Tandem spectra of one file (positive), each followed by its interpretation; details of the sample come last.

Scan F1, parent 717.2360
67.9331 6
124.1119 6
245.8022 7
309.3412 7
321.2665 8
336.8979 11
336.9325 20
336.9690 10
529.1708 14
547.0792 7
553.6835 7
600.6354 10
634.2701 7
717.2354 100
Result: Tentative composition C33H42NaO16+. A better scan would help confirm this. Eluted at 5.5 min.

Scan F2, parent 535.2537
85.0653 13 C5H9O+
93.0702 7 C7H9+
97.0286 5 C5H5O2+
125.0232 16 C6H5O3+
131.0856 8 C10H11+
149.0959 100 C10H13O+
163.1119 5 C11H15O+
167.1064 11 C10H15O2+
191.1067 14 C12H15O2+
209.1167 21 C12H17O3+
227.1266 14 C12H19O4+
309.1332 13 C16H21O6+
336.9209 9
535.2504 9 C28H39O10+ precursor
Result: Tentative composition C28H39O10+. Eluted at 5.6 min.

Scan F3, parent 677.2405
224.7401 7
273.0634 7
336.9256 17
336.9631 13 C7H6NaO14+
411.9723 6
504.1186 7
591.2379 10 C28H40NaO12+ (C3H2O3 lost)
633.2505 100 C30H42NaO13+ (CO2 lost)
677.2389 72 C31H42NaO15+ precursor
Result: Tentative composition C31H42NaO15+. A better scan would help confirm this. Eluted at 5.6 min.

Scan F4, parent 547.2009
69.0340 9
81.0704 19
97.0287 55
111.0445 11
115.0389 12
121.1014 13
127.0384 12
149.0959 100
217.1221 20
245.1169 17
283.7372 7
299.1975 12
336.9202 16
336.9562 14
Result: Candidate ion formulas, none certain: C24H35O14+ (68% of fragment height). Top candidate: [M+H]+ of C24H34O14. If C24H35O14+: fragments: 245.1169 C15H17O3+, 217.1221 C14H17O2+, 149.0959 C10H13O+, 127.0384 C6H7O3+, 121.1014 C9H13+, 115.0389 C5H7O3+, 111.0445 C6H7O2+, 97.0287 C5H5O2+, 81.0704 C6H9+, 69.0340 C4H5O+. Eluted at 5.6 min.

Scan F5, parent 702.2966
57.0705 8 C4H9+
111.8695 7
121.0648 20 C8H9O+
135.0794 9
137.0597 14 C8H9O2+
193.1213 72 C12H17O2+
235.1326 100 C14H19O3+
294.1611 7
336.9331 20
336.9933 7
427.0320 7
427.9700 7
438.1775 7 C21H28NO9+
531.6880 8
Result: Tentative composition C32H48NO16+. Eluted at 5.7 min.

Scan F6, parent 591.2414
163.1139 5
199.0216 5 C6H8NaO6+
249.1093 66 C12H18NaO4+
261.1083 13 C13H18NaO4+
291.1201 9 C14H20NaO5+
305.0988 86 C14H18NaO6+
309.1304 100 C14H22NaO6+
336.9254 12
336.9600 5
365.1179 8
400.1558 5
591.2375 38 C28H40NaO12+ precursor
Result: Tentative composition C28H40NaO12+. Eluted at 5.7 min.

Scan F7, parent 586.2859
149.0959 88 C10H13O+
159.0804 7 C11H11O+
167.1063 18 C10H15O2+
185.0809 8 C9H13O4+
191.1058 15 C12H15O2+
207.1013 11 C12H15O3+
209.1166 7 C12H17O3+
219.1013 20 C13H15O3+
223.0962 8 C12H15O4+
227.1276 9 C12H19O4+
237.1116 100 C13H17O4+
251.1272 15 C14H19O4+
269.1383 19 C14H21O5+
283.1163 10 C14H19O6+
Result: Tentative composition C28H44NO12+. Eluted at 5.7 min.

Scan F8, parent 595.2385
85.0288 6 C4H5O2+
109.0282 3
127.0389 7 C6H7O3+
145.0483 3
159.0283 3
191.1058 5 C12H15O2+
241.1220 7 C16H17O2+
273.1851 4 C18H25O2+
283.1689 29 C19H23O2+
301.1793 74 C19H25O3+
305.1383 6 C17H21O5+
319.1887 12 C19H27O4+
329.1738 3
347.1845 100 C20H27O5+
Result: Ion C29H39O13+, likely [M+H]+ of C29H38O13; structure open. Class: Prenol lipids. Eluted at 5.7 min.

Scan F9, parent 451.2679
69.0343 3
85.0288 10 C4H5O2+
127.0388 4 C6H7O3+
145.0494 3
145.1007 3
147.1164 9 C11H15+
157.1011 4
159.1170 4 C12H15+
171.1163 3
175.1113 4 C12H15O+
253.1945 42 C19H25+
271.2050 100 C19H27O+
289.2158 8 C19H29O2+
451.2669 5 C25H39O7+ precursor
Result: Tentative composition C25H39O7+. Eluted at 5.8 min.

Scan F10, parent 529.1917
53.0377 5 C4H5+
66.9976 5
90.9096 6
93.0705 9 C7H9+
94.0081 6
97.0287 34 C5H5O2+
149.0959 100 C10H13O+
164.0969 6
263.1275 8 C15H19O4+
336.9288 12
336.9645 24
337.0241 8
386.9087 7
407.6945 8
Result: Tentative composition C24H33O13+. Eluted at 5.8 min.

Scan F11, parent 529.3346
95.8797 2
97.0287 3 C5H5O2+
121.1013 2 C9H13+
149.0960 7 C10H13O+
203.0524 12 C6H12NaO6+
298.9597 2
336.9067 3
336.9437 7
337.0027 2
337.0866 3
349.2698 26 C20H38NaO3+
441.1013 2
529.3340 100 C26H50NaO9+ precursor
Result: Tentative composition C26H50NaO9+. Eluted at 5.8 min.

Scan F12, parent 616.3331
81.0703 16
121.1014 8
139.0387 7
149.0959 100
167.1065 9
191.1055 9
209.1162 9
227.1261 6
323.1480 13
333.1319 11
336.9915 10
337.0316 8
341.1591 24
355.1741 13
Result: Small ions: 121.1014 C9H13+, 81.0703 C6H9+. Eluted at 6.0 min.

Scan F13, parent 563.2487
85.0288 38 C4H5O2+
95.0858 23 C7H11+
109.0286 25 C6H5O2+
127.0388 38 C6H7O3+
159.0287 15 C6H7O5+
215.1065 52 C14H15O2+
241.1210 14 C16H17O2+
255.1374 21 C17H19O2+
259.1330 21 C16H19O3+
271.1685 16 C18H23O2+
279.1742 20 C20H23O+
297.1843 100 C20H25O2+
315.1949 64 C20H27O3+
336.9893 22
Result: Ion C29H39O11+, likely [M+H]+ of C29H38O11; structure open. Eluted at 6.1 min.

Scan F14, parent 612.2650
85.0286 13 C4H5O2+
127.0389 20 C6H7O3+
145.0495 8 C6H9O4+
182.1867 5
222.8063 6
273.1842 7 C18H25O2+
283.1693 16 C19H23O2+
301.1795 100 C19H25O3+
337.0060 9
337.0504 21
347.1817 7
368.7062 6
432.2282 6
549.2358 9
Result: Tentative composition C29H42NO13+. Eluted at 6.2 min.

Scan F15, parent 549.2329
85.0288 11 C4H5O2+
99.0442 6 C5H7O2+
127.0387 13 C6H7O3+
145.0490 7 C6H9O4+
159.0288 4 C6H7O5+
213.0913 10 C14H13O2+
265.1595 6 C19H21O+
283.1688 100 C19H23O2+
301.1797 44 C19H25O3+
307.1687 13 C21H23O2+
325.1790 13 C21H25O3+
343.1918 5 C21H27O4+
437.4488 4
495.1992 6 C28H31O8+ (3 H2O lost)
Result: Tentative composition C28H37O11+. Eluted at 6.2 min.

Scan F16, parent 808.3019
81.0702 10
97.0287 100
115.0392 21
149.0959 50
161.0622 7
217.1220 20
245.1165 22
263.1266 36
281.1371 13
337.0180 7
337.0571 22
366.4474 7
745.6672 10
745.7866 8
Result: Small ions: 115.0392 C5H7O3+, 97.0287 C5H5O2+, 81.0702 C6H9+. Eluted at 6.5 min.

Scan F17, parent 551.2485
54.9526 4
85.0288 12 C4H5O2+
109.0284 6 C6H5O2+
127.0388 16 C6H7O3+
189.0912 27 C12H13O2+
203.1058 19 C13H15O2+
207.1016 24 C12H15O3+
215.1051 7
221.1167 18 C13H17O3+
285.1845 100 C19H25O2+
303.1950 21 C19H27O3+
337.0284 9
337.0645 17
337.1217 8
Result: Tentative composition C28H39O11+. Eluted at 6.5 min.

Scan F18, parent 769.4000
85.0288 7 C4H5O2+
331.2257 25 C21H31O3+
336.9997 16
337.0359 8
337.0589 7
409.2733 23 C27H37O3+
427.1585 10 C20H27O10+
427.2841 38 C27H39O4+
445.2938 100 C27H41O5+
465.2625 7
607.3427 7
631.1303 7
745.6796 11
745.8072 13
Result: Tentative composition C39H61O15+. Eluted at 6.5 min.
Possible structures for C39H60O15 [M+H]+ (probability): CC1COC2(CC1O)OC1CC3C4CC=C5CC(OC6OC(CO)C(OC7OC(CO)C(O)C(O)C7O)C(O)C6O)CCC5(C)C4CC(=O)C3(C)C1C2C 0.13 | other 0.87

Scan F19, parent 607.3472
85.0289 14 C4H5O2+
91.0393 20 C3H7O3+
125.0960 15 C8H13O+
295.2037 25
301.1797 16 C19H25O3+
313.2157 14 C21H29O2+
331.2264 45 C21H31O3+
391.2619 24
409.2722 53 C27H37O3+
427.2832 87 C27H39O4+
445.2933 100 C27H41O5+
493.2786 21 C27H41O8+
589.3348 47 C33H49O9+ (H2O lost)
607.3484 32 C33H51O10+ precursor
Result: Ion C33H51O10+, likely [M+H]+ of C33H50O10; structure open. Eluted at 6.6 min.

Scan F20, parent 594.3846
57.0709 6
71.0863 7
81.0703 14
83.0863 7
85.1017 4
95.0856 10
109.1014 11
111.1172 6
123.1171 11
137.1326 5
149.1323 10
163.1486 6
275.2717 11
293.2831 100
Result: Candidate ion formulas, none certain: C29H56NO11+ (87% of fragment height). If C29H56NO11+: assigned ions: 293.2831 C20H37O+, 163.1486 C12H19+, 149.1323 C11H17+, 137.1326 C10H17+, 123.1171 C9H15+, 111.1172 C8H15+, 109.1014 C8H13+, 95.0856 C7H11+, 85.1017 C6H13+, 83.0863 C6H11+, 81.0703 C6H9+, 71.0863 C5H11+, 57.0709 C4H9+. Eluted at 6.7 min.

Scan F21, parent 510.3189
60.0814 3
82.8706 5
86.0967 7 C5H12N+
104.1072 83 C5H14NO+
133.9033 3
148.9100 3
184.0732 100 C5H15NO4P+
241.8949 3
337.0647 4
337.1008 8
385.9064 3
391.9481 4
474.3007 8
492.3074 52 C24H47NO7P+ (H2O lost)
Result: A weak lead: LPC 16:1;O, C24H48NO8P, [M+H]+. Eluted at 6.7 min.

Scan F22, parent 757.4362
69.0705 10 C5H9+
85.0287 10 C4H5O2+
127.0388 8 C6H7O3+
145.0492 6 C6H9O4+
147.1166 7 C11H15+
253.1945 53 C19H25+
271.2050 100 C19H27O+
283.2406 11 C21H31+
289.2157 42 C19H29O2+
397.3083 7 C27H41O2+
415.3191 8 C27H43O3+
433.2630 17
433.3264 15
451.2691 11 C25H39O7+
Result: Ion C39H65O14+, likely [M+H]+ of C39H64O14; structure open. Class: Steroids and steroid derivatives. Eluted at 6.8 min.

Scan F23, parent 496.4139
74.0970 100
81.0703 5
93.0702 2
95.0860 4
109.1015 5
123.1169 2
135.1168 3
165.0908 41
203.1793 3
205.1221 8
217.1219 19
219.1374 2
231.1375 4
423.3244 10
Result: Candidate ion formulas, none certain: C33H54NO2+ (100% of fragment height). If C33H54NO2+: assigned ions: 423.3244 C29H43O2+, 217.1219 C14H17O2+, 205.1221 C13H17O2+, 165.0908 C10H13O2+, 109.1015 C8H13+, 81.0703 C6H9+, 74.0970 C4H12N+. Eluted at 7.6 min.

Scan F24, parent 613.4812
67.0548 8 C5H7+
81.0703 14 C6H9+
93.0700 9 C7H9+
95.0858 15 C7H11+
105.0699 8 C8H9+
109.1013 9 C8H13+
119.0858 13 C9H11+
121.1013 10 C9H13+
131.0851 10 C10H11+
133.1011 9 C10H13+
135.1169 9 C10H15+
219.1740 100 C15H23O+
275.2000 16 C18H27O2+
613.4825 39 C39H65O5+ precursor
Result: Tentative composition C39H65O5+. Eluted at 7.9 min.

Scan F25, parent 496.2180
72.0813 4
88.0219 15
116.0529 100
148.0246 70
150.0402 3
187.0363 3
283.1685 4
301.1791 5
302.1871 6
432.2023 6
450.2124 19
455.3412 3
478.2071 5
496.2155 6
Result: Mass differences fit CH2O2 to 450.2124. Candidate ion formulas, none certain: C25H38NO5S2+ (90% of fragment height). Eluted at 8.3 min.

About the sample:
Sample origin: Salvia apiana
Instrument: Orbitrap Fusion
Setting: botanical garden, adult live plants
Material: stem
Title: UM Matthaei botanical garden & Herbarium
